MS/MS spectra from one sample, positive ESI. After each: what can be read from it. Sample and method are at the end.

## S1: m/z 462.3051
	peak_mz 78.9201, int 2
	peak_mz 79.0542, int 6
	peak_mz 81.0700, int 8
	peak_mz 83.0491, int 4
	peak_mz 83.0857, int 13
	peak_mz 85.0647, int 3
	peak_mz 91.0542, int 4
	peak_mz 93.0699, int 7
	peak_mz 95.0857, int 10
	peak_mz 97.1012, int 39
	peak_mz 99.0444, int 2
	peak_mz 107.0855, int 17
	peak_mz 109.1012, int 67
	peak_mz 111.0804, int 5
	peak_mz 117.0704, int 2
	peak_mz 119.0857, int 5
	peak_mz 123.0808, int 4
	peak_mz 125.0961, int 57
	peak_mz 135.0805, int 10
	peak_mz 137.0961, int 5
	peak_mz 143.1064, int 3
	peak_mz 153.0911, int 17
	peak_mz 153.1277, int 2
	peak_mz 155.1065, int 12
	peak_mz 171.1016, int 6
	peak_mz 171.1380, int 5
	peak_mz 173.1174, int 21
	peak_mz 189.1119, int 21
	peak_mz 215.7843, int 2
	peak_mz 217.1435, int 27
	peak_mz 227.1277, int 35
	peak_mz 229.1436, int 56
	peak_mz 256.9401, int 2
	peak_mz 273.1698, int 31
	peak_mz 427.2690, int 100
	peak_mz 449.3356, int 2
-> C23H44NO8+; most likely C23H40O8 as [M+NH4]+. No structure assigned. Elutes at 5.7 min.
Peak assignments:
- 79.0542 C6H7+
- 81.0700 C6H9+
- 83.0857 C6H11+
- 91.0542 C7H7+
- 93.0699 C7H9+
- 95.0857 C7H11+
- 97.1012 C7H13+
- 107.0855 C8H11+
- 109.1012 C8H13+
- 111.0804 C7H11O+
- 119.0857 C9H11+
- 123.0808 C8H11O+
- 137.0961 C9H13O+
- 153.0911 C9H13O2+
- 155.1065 C9H15O2+
- 171.1016 C9H15O3+
- 171.1380 C10H19O2+
- 173.1174 C9H17O3+
- 189.1119 C9H17O4+
- 217.1435 C11H21O4+
- 227.1277 C12H19O4+
- 229.1436 C12H21O4+
- 273.1698 C14H25O5+
- 427.2690 C23H39O7+ (H2O + NH3 lost)

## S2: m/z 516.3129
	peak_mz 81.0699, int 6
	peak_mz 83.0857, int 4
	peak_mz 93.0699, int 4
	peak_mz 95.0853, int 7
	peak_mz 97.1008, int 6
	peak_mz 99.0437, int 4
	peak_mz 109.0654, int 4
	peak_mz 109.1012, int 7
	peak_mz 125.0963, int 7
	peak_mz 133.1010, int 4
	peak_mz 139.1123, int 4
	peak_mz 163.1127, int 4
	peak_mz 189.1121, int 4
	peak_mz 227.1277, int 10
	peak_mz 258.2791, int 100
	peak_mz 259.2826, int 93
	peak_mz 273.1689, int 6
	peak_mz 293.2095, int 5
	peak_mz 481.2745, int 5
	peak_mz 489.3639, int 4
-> Fragments with one fitting formula: 109.1012 C8H13+, 97.1008 C7H13+, 95.0853 C7H11+, 81.0699 C6H9+. Elutes at 5.7 min.

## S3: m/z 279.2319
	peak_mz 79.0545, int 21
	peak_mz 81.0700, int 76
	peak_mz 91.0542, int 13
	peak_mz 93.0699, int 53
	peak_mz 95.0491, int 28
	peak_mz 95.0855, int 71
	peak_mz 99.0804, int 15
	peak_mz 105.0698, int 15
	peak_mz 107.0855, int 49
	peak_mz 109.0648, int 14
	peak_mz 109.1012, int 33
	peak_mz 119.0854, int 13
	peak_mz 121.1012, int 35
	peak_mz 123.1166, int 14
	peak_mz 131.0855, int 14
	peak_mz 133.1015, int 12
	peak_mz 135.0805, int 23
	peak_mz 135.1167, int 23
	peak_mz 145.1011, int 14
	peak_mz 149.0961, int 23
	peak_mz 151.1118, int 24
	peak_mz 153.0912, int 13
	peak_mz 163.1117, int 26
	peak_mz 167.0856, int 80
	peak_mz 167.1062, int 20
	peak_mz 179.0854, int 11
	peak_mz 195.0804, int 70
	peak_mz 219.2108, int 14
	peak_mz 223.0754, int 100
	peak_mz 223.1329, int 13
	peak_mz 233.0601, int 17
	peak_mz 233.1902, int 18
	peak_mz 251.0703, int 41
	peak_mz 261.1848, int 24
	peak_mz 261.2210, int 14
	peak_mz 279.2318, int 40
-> Ion formula C18H31O2+; adduct and structure open. Elutes at 5.8 min.
Peak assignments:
- 79.0545 C6H7+
- 81.0700 C6H9+
- 91.0542 C7H7+
- 93.0699 C7H9+
- 95.0491 C6H7O+
- 95.0855 C7H11+
- 99.0804 C6H11O+
- 105.0698 C8H9+
- 107.0855 C8H11+
- 109.0648 C7H9O+
- 109.1012 C8H13+
- 119.0854 C9H11+
- 121.1012 C9H13+
- 123.1166 C9H15+
- 131.0855 C10H11+
- 133.1015 C10H13+
- 135.1167 C10H15+
- 145.1011 C11H13+
- 149.0961 C10H13O+
- 151.1118 C10H15O+
- 153.0912 C9H13O2+
- 163.1117 C11H15O+
- 167.1062 C10H15O2+
- 219.2108 C16H27+ (C2H4O2 lost)
- 233.1902 C16H25O+ (C2H6O lost)
- 261.2210 C18H29O+ (H2O lost)
- 279.2318 C18H31O2+ precursor

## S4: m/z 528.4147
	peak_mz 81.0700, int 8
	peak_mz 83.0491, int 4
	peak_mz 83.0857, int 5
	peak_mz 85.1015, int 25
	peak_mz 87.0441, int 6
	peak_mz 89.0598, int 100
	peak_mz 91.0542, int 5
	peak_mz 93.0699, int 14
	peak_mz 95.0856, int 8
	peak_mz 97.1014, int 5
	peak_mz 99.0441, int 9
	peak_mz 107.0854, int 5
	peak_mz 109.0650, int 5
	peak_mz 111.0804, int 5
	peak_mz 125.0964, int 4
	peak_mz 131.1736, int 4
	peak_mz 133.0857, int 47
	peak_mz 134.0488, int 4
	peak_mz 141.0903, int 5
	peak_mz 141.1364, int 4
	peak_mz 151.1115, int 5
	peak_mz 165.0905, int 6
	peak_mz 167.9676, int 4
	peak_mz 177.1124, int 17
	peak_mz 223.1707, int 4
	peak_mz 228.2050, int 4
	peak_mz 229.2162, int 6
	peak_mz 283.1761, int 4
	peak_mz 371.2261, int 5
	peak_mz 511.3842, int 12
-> Fragments with one fitting formula: 133.0857 C6H13O3+, 107.0854 C8H11+, 99.0441 C5H7O2+, 97.1014 C7H13+, 95.0856 C7H11+, 93.0699 C7H9+, 89.0598 C4H9O2+, 87.0441 C4H7O2+, 85.1015 C6H13+, 81.0700 C6H9+. Elutes at 5.9 min.

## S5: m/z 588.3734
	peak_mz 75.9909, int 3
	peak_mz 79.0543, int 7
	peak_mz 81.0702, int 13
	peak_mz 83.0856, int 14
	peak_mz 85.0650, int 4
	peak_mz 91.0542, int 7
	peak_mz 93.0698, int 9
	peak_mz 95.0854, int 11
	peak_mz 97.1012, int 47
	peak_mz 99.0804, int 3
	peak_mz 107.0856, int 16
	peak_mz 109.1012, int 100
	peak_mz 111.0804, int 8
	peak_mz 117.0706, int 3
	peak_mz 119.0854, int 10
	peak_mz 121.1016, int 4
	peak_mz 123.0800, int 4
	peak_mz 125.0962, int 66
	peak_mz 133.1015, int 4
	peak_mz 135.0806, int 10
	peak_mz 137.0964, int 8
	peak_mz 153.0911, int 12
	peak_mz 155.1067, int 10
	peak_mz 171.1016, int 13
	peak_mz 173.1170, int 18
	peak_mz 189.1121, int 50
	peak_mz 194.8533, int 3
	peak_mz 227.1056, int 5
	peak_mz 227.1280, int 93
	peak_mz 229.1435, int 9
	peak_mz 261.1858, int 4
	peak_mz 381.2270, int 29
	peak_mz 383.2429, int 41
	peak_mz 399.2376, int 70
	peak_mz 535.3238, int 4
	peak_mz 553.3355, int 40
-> Tentative composition C30H54NO10+. Elutes at 5.9 min.
Peak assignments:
- 79.0543 C6H7+
- 81.0702 C6H9+
- 83.0856 C6H11+
- 91.0542 C7H7+
- 93.0698 C7H9+
- 95.0854 C7H11+
- 97.1012 C7H13+
- 107.0856 C8H11+
- 109.1012 C8H13+
- 111.0804 C7H11O+
- 119.0854 C9H11+
- 123.0800 C8H11O+
- 137.0964 C9H13O+
- 153.0911 C9H13O2+
- 155.1067 C9H15O2+
- 171.1016 C9H15O3+
- 173.1170 C9H17O3+
- 189.1121 C9H17O4+
- 227.1280 C12H19O4+
- 229.1435 C12H21O4+
- 261.1858 C17H25O2+
- 381.2270 C21H33O6+
- 383.2429 C21H35O6+
- 399.2376 C21H35O7+
- 553.3355 C30H49O9+ (H2O + NH3 lost)

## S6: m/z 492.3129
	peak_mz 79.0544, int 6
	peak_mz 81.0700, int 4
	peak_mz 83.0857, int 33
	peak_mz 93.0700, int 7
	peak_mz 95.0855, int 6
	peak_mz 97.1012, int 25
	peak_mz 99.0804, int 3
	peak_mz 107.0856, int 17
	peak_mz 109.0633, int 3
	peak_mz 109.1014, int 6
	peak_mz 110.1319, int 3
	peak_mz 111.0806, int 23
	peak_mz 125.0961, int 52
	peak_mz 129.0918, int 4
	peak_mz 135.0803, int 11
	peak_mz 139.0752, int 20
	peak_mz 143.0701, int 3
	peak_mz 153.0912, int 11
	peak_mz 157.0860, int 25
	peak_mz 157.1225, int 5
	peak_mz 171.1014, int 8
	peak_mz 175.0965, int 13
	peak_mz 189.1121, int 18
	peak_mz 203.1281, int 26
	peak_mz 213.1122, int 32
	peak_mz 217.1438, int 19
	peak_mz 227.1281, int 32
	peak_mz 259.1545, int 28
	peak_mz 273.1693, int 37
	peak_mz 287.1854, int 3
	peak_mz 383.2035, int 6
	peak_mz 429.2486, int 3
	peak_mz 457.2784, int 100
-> Fragments with one fitting formula: 171.1014 C9H15O3+, 157.1225 C9H17O2+, 157.0860 C8H13O3+, 153.0912 C9H13O2+, 111.0806 C7H11O+, 109.1014 C8H13+, 107.0856 C8H11+, 97.1012 C7H13+, 95.0855 C7H11+, 93.0700 C7H9+, 83.0857 C6H11+, 79.0544 C6H7+. Elutes at 6.0 min.

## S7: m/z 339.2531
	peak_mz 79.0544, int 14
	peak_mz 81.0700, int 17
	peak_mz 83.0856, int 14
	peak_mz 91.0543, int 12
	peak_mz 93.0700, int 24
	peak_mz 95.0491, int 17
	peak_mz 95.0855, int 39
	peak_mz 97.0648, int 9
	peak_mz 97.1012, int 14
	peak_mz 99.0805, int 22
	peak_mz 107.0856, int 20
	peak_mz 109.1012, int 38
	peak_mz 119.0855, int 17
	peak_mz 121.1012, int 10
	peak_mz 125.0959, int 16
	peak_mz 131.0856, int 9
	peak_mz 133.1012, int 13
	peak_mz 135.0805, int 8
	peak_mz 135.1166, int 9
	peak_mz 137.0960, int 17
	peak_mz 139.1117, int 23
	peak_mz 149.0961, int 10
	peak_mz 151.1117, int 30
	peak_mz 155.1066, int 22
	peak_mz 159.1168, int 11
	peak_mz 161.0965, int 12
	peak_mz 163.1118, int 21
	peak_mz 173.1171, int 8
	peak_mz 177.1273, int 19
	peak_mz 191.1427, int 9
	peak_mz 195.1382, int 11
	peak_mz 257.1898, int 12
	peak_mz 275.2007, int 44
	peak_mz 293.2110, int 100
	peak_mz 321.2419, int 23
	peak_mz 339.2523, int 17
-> Tentatively the lipid FA 18:3;O2 ethyl ester (C20H34O4, [M+H]+). Elutes at 6.0 min.
Peak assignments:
- 79.0544 C6H7+
- 81.0700 C6H9+
- 83.0856 C6H11+
- 91.0543 C7H7+
- 93.0700 C7H9+
- 95.0491 C6H7O+
- 95.0855 C7H11+
- 97.0648 C6H9O+
- 97.1012 C7H13+
- 99.0805 C6H11O+
- 107.0856 C8H11+
- 109.1012 C8H13+
- 119.0855 C9H11+
- 121.1012 C9H13+
- 131.0856 C10H11+
- 133.1012 C10H13+
- 135.1166 C10H15+
- 137.0960 C9H13O+
- 139.1117 C9H15O+
- 149.0961 C10H13O+
- 151.1117 C10H15O+
- 155.1066 C9H15O2+
- 159.1168 C12H15+
- 161.0965 C11H13O+
- 163.1118 C11H15O+
- 173.1171 C9H17O3+
- 177.1273 C12H17O+
- 191.1427 C13H19O+
- 195.1382 C12H19O2+
- 257.1898 C18H25O+ (C2H10O3 lost)
- 275.2007 C18H27O2+ (C2H8O2 lost)
- 293.2110 C18H29O3+ (C2H6O lost)
- 321.2419 C20H33O3+ (H2O lost)
- 339.2523 C20H35O4+ precursor

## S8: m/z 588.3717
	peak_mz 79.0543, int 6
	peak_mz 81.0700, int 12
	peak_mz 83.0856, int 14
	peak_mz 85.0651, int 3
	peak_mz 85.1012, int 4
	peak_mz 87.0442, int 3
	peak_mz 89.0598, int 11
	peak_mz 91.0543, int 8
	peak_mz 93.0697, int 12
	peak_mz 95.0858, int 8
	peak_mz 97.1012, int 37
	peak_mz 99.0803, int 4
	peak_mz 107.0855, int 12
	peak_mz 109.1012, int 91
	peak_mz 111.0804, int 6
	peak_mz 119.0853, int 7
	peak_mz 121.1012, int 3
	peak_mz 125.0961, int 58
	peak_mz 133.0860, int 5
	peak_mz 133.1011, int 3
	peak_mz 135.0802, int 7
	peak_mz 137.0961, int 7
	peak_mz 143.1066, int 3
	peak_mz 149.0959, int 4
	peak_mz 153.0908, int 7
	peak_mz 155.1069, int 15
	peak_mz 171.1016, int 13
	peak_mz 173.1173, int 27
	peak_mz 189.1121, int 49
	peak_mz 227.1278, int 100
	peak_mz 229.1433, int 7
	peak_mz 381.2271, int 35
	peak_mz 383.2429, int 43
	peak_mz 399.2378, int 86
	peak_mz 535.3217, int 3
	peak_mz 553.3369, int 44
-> Tentative composition C30H54NO10+. Elutes at 6.0 min.
Peak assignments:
- 79.0543 C6H7+
- 81.0700 C6H9+
- 83.0856 C6H11+
- 89.0598 C4H9O2+
- 91.0543 C7H7+
- 93.0697 C7H9+
- 95.0858 C7H11+
- 97.1012 C7H13+
- 107.0855 C8H11+
- 109.1012 C8H13+
- 111.0804 C7H11O+
- 119.0853 C9H11+
- 133.0860 C6H13O3+
- 137.0961 C9H13O+
- 153.0908 C9H13O2+
- 155.1069 C9H15O2+
- 171.1016 C9H15O3+
- 173.1173 C9H17O3+
- 189.1121 C9H17O4+
- 227.1278 C12H19O4+
- 229.1433 C12H21O4+
- 381.2271 C21H33O6+
- 383.2429 C21H35O6+
- 399.2378 C21H35O7+
- 553.3369 C30H49O9+ (H2O + NH3 lost)

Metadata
Organism listed for the study: Homo sapiens
Mass spectrometer: Q Exactive
Study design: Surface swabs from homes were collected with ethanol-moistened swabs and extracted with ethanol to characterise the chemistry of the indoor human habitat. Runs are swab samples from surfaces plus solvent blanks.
Material: surface swab
Extract: ethanol
Setting: house
Title: Homechem LCMS data
